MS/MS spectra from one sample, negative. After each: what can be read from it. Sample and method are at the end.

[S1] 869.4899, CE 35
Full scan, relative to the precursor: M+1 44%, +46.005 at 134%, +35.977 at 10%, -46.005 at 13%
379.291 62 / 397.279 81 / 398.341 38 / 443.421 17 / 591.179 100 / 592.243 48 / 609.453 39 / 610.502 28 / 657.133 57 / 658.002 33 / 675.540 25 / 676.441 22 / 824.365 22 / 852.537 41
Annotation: Tentative composition C45H73O16-. A better scan would help confirm this. Much of the strong signal is not assigned to this ion. tR 91.0 min.

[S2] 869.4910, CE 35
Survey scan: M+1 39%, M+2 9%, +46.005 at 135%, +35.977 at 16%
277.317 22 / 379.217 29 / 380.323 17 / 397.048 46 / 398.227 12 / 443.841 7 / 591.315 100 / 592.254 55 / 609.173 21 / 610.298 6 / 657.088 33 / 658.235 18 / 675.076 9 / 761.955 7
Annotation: Tentative composition C45H73O16-. A better scan would help confirm this. tR 91.0 min.

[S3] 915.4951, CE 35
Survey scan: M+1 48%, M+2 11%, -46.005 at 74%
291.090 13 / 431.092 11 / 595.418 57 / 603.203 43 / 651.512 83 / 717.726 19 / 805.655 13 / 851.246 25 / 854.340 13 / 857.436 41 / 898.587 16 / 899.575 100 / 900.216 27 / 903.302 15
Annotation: Tentative composition C46H75O18-. This ion alone may not settle the call. Much of the strong signal is not assigned to this ion. tR 91.0 min.

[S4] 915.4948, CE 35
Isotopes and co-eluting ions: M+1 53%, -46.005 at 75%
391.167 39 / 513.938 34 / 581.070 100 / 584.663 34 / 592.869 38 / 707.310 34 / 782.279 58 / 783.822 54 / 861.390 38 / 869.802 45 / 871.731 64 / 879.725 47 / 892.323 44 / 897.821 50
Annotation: Tentative composition C46H75O18-. Much of the strong signal is not assigned to this ion. tR 91.1 min.

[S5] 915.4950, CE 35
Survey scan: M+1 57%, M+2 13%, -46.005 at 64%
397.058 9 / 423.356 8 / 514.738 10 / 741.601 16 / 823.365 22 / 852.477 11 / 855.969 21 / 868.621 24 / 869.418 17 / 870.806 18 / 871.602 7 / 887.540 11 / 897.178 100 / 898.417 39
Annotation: Tentative composition C46H75O18-. This ion alone may not settle the call. Much of the strong signal is not assigned to this ion. tR 91.1 min.

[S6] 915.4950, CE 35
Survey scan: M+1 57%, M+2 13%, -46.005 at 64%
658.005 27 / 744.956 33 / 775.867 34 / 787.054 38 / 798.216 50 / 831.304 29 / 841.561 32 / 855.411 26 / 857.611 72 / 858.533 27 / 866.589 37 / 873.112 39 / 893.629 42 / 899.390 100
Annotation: Tentative composition C46H75O18-. Much of the strong signal is not assigned to this ion. tR 91.1 min.

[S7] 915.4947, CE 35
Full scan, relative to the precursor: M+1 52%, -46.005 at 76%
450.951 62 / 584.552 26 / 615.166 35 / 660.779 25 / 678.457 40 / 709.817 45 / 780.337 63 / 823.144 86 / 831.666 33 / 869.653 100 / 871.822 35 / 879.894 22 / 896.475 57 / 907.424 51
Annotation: Tentative composition C46H75O18-. Much of the strong signal is not assigned to this ion. tR 91.1 min.

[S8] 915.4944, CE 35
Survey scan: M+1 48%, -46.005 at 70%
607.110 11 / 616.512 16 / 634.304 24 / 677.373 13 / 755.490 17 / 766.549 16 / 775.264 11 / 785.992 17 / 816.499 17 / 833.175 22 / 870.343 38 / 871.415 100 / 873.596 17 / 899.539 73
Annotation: Tentative composition C46H75O18-. This ion alone may not settle the call. Much of the strong signal is not assigned to this ion. tR 91.2 min.

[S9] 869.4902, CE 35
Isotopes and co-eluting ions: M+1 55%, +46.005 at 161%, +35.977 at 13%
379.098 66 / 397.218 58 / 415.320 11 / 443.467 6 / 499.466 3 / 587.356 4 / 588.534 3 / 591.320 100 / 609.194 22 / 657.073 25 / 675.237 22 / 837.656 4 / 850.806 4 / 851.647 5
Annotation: Tentative composition C45H73O16-. Estimated probability 0.55. tR 91.2 min.
Annotated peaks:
  379.098 C25H15O4-
  397.218 C28H29O2-
  591.320 C32H47O10-

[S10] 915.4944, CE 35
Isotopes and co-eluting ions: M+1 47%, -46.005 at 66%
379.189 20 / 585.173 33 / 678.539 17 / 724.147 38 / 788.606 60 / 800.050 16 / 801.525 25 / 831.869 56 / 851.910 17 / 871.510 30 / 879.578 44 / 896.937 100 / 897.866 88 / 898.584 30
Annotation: Tentative composition C46H75O18-. This ion alone may not settle the call. Much of the strong signal is not assigned to this ion. tR 91.3 min.

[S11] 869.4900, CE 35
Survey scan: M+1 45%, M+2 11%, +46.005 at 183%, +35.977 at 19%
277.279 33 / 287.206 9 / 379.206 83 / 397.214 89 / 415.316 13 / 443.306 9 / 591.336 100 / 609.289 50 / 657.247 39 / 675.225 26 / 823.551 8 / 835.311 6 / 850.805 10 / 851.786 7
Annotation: Tentative composition C45H73O16-. A better scan would help confirm this. tR 91.3 min.

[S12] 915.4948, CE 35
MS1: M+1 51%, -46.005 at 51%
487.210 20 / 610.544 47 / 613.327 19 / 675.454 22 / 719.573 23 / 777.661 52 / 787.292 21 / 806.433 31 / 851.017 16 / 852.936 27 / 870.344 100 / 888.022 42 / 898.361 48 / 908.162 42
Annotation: Tentative composition C46H75O18-. This ion alone may not settle the call. Much of the strong signal is not assigned to this ion. tR 91.4 min.

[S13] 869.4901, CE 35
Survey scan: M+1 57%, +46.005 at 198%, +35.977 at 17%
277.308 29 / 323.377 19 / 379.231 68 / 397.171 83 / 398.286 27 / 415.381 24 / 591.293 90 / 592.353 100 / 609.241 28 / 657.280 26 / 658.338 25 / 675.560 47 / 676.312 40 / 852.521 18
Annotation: Tentative composition C45H73O16-. A better scan would help confirm this. Much of the strong signal is not assigned to this ion. tR 91.4 min.

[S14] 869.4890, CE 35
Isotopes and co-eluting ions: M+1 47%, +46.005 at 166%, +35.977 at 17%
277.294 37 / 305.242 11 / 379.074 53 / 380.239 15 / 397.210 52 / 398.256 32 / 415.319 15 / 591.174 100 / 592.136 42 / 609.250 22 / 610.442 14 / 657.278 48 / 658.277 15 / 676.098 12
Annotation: Tentative composition C45H73O16-. A better scan would help confirm this. tR 91.4 min.

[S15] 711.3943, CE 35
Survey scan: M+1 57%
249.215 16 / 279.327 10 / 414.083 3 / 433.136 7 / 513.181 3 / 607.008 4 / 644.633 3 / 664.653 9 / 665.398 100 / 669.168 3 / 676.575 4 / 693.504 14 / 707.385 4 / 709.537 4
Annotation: Tentative composition C37H59O13-. tR 91.6 min.

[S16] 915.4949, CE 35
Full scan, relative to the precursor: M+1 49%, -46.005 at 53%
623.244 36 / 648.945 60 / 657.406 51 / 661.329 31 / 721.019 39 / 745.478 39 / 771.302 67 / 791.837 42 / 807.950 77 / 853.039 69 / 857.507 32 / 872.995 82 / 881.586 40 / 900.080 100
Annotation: Tentative composition C46H75O18-. Much of the strong signal is not assigned to this ion. tR 91.6 min.

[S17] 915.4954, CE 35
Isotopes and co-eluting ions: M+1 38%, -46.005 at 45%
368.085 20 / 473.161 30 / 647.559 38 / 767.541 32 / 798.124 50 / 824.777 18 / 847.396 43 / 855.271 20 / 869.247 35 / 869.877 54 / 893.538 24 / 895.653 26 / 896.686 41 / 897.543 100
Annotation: Tentative composition C46H75O18-. Much of the strong signal is not assigned to this ion. tR 91.9 min.

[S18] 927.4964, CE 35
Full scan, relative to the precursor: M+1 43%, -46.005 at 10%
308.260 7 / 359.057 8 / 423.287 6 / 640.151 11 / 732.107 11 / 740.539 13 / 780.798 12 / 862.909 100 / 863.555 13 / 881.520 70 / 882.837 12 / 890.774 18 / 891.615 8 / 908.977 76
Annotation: Tentative composition C47H75O18-. A better scan would help confirm this. Much of the strong signal is not assigned to this ion. tR 92.0 min.

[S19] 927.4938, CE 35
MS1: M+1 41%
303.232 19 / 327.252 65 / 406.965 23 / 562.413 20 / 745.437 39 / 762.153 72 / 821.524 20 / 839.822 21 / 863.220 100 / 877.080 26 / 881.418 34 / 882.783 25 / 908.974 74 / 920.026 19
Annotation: Tentative composition C47H75O18-. A better scan would help confirm this. Much of the strong signal is not assigned to this ion. tR 92.0 min.

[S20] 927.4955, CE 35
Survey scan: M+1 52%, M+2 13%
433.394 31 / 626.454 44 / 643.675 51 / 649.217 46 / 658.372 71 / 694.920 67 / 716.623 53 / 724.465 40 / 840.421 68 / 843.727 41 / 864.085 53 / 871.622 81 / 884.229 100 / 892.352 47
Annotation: Tentative composition C47H75O18-. A better scan would help confirm this. Much of the strong signal is not assigned to this ion. tR 92.1 min.

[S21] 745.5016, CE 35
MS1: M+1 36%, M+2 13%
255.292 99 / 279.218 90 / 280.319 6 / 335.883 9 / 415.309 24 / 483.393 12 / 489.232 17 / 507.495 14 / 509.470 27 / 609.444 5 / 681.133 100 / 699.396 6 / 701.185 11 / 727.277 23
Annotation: The ion is C40H74O10P-. A better scan would help confirm this. Much of the strong signal is not assigned to this ion. tR 92.3 min.

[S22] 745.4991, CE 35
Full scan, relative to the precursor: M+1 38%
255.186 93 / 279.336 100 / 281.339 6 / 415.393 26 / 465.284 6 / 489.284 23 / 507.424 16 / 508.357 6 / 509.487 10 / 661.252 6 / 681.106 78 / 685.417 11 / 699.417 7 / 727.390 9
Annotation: The ion is C40H74O10P-. A better scan would help confirm this. Much of the strong signal is not assigned to this ion. tR 92.3 min.

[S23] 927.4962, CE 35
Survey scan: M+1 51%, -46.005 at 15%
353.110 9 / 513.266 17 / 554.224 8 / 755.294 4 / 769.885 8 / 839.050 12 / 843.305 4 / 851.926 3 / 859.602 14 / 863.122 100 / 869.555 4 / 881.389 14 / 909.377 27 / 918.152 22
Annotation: Tentative composition C47H75O18-. A better scan would help confirm this. Much of the strong signal is not assigned to this ion. tR 92.4 min.

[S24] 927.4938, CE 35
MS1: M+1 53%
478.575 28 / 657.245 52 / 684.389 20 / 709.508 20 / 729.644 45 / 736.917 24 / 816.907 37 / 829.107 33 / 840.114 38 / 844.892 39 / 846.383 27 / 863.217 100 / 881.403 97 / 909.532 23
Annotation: Tentative composition C47H75O18-. A better scan would help confirm this. Much of the strong signal is not assigned to this ion. tR 92.4 min.

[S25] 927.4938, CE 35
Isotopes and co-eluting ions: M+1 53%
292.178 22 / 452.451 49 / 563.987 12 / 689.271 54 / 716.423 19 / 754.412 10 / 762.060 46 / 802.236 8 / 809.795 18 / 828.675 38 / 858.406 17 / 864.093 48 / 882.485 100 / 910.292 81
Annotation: Tentative composition C47H75O18-. A better scan would help confirm this. Much of the strong signal is not assigned to this ion. tR 92.4 min.

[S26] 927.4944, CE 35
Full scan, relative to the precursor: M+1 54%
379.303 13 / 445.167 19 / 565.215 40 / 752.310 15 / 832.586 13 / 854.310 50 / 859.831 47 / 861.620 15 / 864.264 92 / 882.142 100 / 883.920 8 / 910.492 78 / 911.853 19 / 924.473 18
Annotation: Tentative composition C47H75O18-. Much of the strong signal is not assigned to this ion. tR 92.5 min.

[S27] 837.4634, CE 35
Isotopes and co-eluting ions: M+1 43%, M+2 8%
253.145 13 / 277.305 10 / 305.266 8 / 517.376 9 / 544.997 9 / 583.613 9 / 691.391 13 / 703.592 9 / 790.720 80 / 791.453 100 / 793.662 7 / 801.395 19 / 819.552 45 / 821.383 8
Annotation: Tentative composition C44H69O15-. Much of the strong signal is not assigned to this ion. tR 92.6 min.

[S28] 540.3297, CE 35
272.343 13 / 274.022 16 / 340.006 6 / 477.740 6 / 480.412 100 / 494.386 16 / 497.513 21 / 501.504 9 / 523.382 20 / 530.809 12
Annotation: Tentative composition C25H51NO9P-. A better scan would help confirm this. Much of the strong signal is not assigned to this ion. The spectrum may be mixed. tR 93.1 min.

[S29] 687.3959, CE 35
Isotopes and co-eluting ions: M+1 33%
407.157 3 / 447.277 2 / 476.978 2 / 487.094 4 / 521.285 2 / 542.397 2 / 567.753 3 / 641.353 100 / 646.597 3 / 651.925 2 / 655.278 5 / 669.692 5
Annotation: Neutral losses: C2H6O to 641.353. Ranked ion formulas (unconfirmed): C35H59O13-, score 0.25. tR 93.1 min.

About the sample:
Listed for the study as a whole: Petroselinum crispum, blank sample
Instrument: LTQ-FT (Thermo Fisher Scientific)
This injection: tissue: shoot; cultivar: Paramount; organism: Petroselinum crispum
Project: LC-MS analysis of parsley
